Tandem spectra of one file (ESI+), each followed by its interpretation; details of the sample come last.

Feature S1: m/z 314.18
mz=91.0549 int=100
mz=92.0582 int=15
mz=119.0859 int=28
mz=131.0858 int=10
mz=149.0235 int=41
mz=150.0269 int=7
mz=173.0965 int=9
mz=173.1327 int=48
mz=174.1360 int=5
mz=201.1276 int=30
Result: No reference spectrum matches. No formula scored well. By mass alone: 119.0859 C9H11+, 91.0549 C7H7+. Often a marker: 91.0549 (benzyl or tropylium); isomers are possible. Observed at 2166 s.

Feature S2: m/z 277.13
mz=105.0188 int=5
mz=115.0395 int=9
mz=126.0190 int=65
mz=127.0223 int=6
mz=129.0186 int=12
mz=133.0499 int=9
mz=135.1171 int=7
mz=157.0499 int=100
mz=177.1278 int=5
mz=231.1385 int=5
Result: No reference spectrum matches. No formula scored well. By mass alone: 126.0190 C5H4NO3+, 115.0395 C5H7O3+, 105.0188 C3H5O4+. Observed at 2167 s.

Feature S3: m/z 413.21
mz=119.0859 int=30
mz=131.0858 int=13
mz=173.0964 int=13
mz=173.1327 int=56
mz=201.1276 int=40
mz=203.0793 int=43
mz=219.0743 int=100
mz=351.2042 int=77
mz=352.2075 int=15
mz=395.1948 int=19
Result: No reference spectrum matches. No formula scored well. By mass alone: 131.0858 C10H11+, 119.0859 C9H11+. Observed at 2167 s.

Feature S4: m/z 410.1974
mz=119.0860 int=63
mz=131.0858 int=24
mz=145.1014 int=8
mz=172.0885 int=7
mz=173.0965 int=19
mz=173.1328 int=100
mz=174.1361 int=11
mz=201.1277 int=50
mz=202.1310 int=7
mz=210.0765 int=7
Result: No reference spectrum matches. No formula scored well. By mass alone: 145.1014 C11H13+, 131.0858 C10H11+, 119.0860 C9H11+. Observed at 2168 s.

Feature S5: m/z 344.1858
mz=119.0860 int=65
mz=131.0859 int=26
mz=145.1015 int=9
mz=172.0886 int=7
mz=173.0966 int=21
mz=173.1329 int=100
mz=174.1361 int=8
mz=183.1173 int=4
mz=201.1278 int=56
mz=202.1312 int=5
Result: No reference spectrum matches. No formula scored well. By mass alone: 145.1015 C11H13+, 131.0859 C10H11+, 119.0860 C9H11+. Observed at 2168 s.

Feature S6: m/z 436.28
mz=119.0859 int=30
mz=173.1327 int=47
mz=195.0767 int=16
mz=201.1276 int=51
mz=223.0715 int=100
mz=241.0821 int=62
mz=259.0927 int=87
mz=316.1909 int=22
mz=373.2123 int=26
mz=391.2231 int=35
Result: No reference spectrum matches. No formula scored well. By mass alone: 119.0859 C9H11+. Observed at 2168 s.

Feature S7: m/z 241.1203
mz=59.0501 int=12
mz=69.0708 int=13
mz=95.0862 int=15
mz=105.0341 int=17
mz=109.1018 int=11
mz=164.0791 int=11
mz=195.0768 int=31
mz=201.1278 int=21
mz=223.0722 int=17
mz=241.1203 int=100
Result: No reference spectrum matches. No formula scored well. By mass alone: 95.0862 C7H11+, 69.0708 C5H9+, 59.0501 C3H7O+. Observed at 2169 s.

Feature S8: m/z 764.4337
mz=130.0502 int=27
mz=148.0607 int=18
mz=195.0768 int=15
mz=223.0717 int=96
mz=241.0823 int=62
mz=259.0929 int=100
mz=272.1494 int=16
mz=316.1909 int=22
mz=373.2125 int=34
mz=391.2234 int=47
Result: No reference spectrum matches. No formula scored well. By mass alone: 130.0502 C5H8NO3+. Observed at 2169 s.

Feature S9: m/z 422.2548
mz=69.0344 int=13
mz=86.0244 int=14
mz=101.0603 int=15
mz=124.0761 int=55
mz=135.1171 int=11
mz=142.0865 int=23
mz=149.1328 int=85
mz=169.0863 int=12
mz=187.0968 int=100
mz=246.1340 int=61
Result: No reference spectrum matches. No formula scored well. By mass alone: 149.1328 C11H17+, 124.0761 C7H10NO+, 101.0603 C5H9O2+. Observed at 2170 s.

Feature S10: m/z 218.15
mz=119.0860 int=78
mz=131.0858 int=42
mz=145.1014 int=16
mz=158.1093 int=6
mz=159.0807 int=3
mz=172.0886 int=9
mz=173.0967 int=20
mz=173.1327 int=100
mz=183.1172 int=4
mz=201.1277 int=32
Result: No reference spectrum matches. No formula scored well. Observed at 2170 s.

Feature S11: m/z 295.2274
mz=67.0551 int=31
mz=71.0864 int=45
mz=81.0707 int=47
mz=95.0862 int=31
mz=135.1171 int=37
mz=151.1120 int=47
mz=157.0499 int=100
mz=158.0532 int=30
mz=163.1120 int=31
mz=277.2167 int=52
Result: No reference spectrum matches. No formula scored well. By mass alone: 81.0707 C6H9+, 71.0864 C5H11+, 67.0551 C5H7+. Observed at 2170 s.

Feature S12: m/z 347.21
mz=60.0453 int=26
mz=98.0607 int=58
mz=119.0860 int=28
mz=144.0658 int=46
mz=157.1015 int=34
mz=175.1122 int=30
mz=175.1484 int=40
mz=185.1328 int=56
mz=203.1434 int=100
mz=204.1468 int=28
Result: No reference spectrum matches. No formula scored well. By mass alone: 157.1015 C12H13+, 144.0658 C6H10NO3+, 98.0607 C5H8NO+. Observed at 2170 s.

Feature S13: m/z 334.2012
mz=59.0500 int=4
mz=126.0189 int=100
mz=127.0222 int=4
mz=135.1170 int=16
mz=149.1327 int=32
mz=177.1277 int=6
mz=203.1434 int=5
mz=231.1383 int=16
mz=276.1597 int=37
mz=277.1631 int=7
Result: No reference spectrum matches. No formula scored well. By mass alone: 149.1327 C11H17+, 126.0189 C5H4NO3+. Observed at 2171 s.

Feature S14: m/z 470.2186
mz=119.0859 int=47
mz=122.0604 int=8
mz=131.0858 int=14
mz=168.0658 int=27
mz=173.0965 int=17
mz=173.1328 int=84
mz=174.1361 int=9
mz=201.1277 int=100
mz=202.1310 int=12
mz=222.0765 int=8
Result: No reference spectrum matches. No formula scored well. By mass alone: 131.0858 C10H11+, 122.0604 C7H8NO+, 119.0859 C9H11+. Observed at 2171 s.

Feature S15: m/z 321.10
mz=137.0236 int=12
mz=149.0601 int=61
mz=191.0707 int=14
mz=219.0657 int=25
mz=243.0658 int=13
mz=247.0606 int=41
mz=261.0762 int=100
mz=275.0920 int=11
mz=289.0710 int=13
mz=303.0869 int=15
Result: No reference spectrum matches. No formula scored well. Observed at 2171 s.

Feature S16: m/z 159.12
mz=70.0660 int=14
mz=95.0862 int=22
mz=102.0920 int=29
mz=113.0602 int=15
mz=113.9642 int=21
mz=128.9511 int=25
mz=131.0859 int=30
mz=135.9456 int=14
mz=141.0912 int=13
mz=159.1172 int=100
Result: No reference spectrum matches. No formula scored well. Observed at 2172 s.

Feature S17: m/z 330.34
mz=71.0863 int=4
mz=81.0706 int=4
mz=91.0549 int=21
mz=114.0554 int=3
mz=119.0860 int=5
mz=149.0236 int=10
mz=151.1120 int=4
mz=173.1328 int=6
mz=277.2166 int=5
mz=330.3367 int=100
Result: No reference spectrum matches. No formula scored well. By mass alone: 119.0860 C9H11+, 91.0549 C7H7+, 71.0863 C5H11+. Often a marker: 91.0549 (benzyl or tropylium); isomers are possible. Observed at 2172 s.

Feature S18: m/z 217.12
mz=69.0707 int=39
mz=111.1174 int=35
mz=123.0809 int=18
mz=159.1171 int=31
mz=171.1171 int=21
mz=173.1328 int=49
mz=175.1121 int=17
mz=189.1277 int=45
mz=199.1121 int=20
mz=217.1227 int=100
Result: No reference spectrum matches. No formula scored well. By mass alone: 123.0809 C8H11O+, 111.1174 C8H15+, 69.0707 C5H9+. Observed at 2173 s.

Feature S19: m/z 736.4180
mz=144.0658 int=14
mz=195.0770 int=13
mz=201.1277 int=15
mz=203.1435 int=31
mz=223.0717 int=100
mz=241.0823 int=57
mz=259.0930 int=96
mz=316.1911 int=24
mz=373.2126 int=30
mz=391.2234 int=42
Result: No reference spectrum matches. No formula scored well. By mass alone: 144.0658 C6H10NO3+. Observed at 2173 s.

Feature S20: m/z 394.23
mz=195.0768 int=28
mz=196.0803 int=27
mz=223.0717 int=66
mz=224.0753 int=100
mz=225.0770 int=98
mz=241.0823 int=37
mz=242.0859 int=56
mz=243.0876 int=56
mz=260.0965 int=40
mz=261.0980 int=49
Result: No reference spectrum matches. No formula scored well. Observed at 2173 s.

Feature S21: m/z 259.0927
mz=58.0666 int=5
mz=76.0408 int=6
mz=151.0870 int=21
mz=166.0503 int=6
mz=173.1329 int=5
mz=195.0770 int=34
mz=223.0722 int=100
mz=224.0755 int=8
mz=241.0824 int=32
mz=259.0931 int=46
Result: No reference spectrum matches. No formula scored well. By mass alone: 151.0870 C8H11N2O+. Observed at 2174 s.

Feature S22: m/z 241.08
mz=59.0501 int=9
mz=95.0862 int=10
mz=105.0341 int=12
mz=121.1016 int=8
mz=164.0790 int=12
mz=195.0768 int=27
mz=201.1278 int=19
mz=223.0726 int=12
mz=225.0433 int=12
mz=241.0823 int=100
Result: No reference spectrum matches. No formula scored well. By mass alone: 59.0501 C3H7O+. Observed at 2175 s.

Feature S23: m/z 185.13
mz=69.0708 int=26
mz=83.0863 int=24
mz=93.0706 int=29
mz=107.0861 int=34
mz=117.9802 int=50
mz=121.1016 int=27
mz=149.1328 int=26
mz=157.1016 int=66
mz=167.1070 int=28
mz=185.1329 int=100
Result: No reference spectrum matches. No formula scored well. By mass alone: 121.1016 C9H13+, 107.0861 C8H11+, 93.0706 C7H9+. Observed at 2175 s.

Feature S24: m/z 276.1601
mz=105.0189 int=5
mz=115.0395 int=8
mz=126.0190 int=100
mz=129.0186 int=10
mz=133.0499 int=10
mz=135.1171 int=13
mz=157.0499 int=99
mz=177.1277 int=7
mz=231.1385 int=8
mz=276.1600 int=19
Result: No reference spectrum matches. No formula scored well. By mass alone: 126.0190 C5H4NO3+, 115.0395 C5H7O3+. Observed at 2176 s.

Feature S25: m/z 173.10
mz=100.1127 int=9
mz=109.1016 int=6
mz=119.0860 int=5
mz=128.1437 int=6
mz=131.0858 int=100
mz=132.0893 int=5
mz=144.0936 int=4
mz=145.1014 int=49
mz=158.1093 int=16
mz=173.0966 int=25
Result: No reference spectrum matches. No formula scored well. By mass alone: 109.1016 C8H13+, 100.1127 C6H14N+. Observed at 2176 s.

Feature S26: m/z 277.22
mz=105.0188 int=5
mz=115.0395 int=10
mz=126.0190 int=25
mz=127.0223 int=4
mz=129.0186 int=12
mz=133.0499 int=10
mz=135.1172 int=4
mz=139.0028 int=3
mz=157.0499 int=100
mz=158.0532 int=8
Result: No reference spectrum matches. No formula scored well. Observed at 2176 s.

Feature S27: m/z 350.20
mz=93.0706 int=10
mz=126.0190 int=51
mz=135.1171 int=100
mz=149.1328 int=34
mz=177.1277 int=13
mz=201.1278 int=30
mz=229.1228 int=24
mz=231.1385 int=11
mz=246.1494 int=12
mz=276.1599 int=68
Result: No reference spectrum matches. No formula scored well. By mass alone: 149.1328 C11H17+, 126.0190 C5H4NO3+, 93.0706 C7H9+. Observed at 2176 s.

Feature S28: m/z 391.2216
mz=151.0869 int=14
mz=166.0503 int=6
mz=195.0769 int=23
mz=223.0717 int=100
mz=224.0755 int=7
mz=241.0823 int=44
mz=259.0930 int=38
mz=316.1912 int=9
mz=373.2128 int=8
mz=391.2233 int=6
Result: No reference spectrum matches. No formula scored well. Observed at 2177 s.

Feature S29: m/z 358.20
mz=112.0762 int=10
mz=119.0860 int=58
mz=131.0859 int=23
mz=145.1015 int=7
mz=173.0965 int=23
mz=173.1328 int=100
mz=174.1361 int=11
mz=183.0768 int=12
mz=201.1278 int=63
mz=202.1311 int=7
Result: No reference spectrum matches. No formula scored well. By mass alone: 131.0859 C10H11+, 119.0860 C9H11+, 112.0762 C6H10NO+. Observed at 2177 s.

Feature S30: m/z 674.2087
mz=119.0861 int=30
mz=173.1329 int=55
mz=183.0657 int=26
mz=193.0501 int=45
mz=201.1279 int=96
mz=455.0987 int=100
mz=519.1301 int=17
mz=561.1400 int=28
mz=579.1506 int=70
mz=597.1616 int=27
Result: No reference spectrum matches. No formula scored well. By mass alone: 119.0861 C9H11+. Observed at 2177 s.

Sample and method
Species: Aspergillus aculeatus
Instrument: Q Exactive
Study design: Fungal artificial chromosome mass spectrometry (FAC-MS) study in which Aspergillus species extracts are used to detect metabolites from heterologously expressed biosynthetic gene clusters. Runs cover A. aculeatus, A. terreus and A. wentii, four each.
Study: FAC-MS A terreus
